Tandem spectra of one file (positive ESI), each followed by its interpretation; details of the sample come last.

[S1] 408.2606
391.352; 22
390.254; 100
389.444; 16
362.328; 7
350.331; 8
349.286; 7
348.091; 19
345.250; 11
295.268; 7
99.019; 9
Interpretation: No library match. Tentative formulas, best first: C20H34N5O4+ (score 0.45, explains 29%). Small ions: 99.019 C3H3N2O2+. Retention time: 41 s.

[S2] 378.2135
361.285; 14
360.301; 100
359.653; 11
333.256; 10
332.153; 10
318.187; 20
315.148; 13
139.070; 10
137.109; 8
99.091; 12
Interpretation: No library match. Formula: undetermined. Small ions: 137.109 C8H13N2+, 99.091 C5H11N2+. Retention time: 64 s.

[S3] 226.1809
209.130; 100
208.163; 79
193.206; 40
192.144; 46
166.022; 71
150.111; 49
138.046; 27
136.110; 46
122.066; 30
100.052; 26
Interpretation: Tentative composition C13H24NO2+. Much of the strong signal is not assigned to this ion. Retention time: 59 s.

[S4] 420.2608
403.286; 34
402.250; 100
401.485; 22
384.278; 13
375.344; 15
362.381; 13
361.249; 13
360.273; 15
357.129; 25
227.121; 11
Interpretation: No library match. Formula: undetermined. Mass differences fit H2O to 402.250. Retention time: 61 s.

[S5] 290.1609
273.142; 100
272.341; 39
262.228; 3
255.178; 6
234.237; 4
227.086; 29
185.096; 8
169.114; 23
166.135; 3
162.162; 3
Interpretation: The ion is C13H24NO6+. A better scan would help confirm this. Much of the strong signal is not assigned to this ion. Retention time: 31 s.

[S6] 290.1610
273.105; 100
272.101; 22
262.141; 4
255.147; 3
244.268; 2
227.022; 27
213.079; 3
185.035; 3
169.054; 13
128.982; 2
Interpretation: The ion is C13H24NO6+. A better scan would help confirm this. Much of the strong signal is not assigned to this ion. Retention time: 72 s.

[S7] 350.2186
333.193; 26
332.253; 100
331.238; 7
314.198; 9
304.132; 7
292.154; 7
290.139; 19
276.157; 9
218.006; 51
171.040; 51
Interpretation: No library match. Formula: undetermined. Mass differences fit NH3 to 333.193. Retention time: 113 s.

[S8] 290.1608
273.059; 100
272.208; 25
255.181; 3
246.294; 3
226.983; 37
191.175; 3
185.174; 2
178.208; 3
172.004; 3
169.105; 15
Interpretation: The ion is C13H24NO6+. A better scan would help confirm this. Much of the strong signal is not assigned to this ion. Retention time: 114 s.

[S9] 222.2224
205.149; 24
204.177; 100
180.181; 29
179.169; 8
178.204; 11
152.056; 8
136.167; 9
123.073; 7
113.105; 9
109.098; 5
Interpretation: Tentative composition C15H28N+. Much of the strong signal is not assigned to this ion. Retention time: 120 s.

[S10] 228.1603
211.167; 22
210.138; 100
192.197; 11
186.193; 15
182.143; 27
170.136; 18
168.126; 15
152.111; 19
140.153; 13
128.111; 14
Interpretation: Tentative composition C12H22NO3+. Much of the strong signal is not assigned to this ion. Retention time: 139 s.

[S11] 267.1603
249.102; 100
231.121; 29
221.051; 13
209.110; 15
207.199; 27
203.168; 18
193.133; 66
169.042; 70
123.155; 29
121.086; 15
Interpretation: The ion is C15H23O4+. A better scan would help confirm this. Much of the strong signal is not assigned to this ion. Retention time: 91 s.

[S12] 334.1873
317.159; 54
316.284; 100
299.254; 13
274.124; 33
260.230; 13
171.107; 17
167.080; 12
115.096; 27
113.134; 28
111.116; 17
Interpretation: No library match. Formula: undetermined. Small ions: 113.134 C8H17+, 111.116 C8H15+. Retention time: 34 s.

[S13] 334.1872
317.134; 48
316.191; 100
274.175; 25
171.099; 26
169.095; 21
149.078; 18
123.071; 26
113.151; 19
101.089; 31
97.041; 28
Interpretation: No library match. Formula: undetermined. Small ions: 97.041 C4H5N2O+. Retention time: 65 s.

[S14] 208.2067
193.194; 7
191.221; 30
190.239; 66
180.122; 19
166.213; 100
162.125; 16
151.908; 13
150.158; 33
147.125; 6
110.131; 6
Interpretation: Tentative composition C14H26N+. A better scan would help confirm this. Much of the strong signal is not assigned to this ion. Retention time: 74 s.

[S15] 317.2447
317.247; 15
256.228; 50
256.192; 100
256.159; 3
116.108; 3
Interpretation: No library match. Tentative formulas, best first: C16H33N2O4+ (score 0.70, explains 87%). Top candidate: [M+H]+ of C16H32N2O4. Assuming C16H33N2O4+: assigned ions: 256.228 C15H30NO2+, 256.192 C14H26NO3+. Retention time: 141 s.

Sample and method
Organism or sample type: Homo sapiens
MS platform: LTQ Orbitrap Velos
This injection: time: 24 h; treatment: mock infection; material: cells; strain: HEK293T-ACE2
Study: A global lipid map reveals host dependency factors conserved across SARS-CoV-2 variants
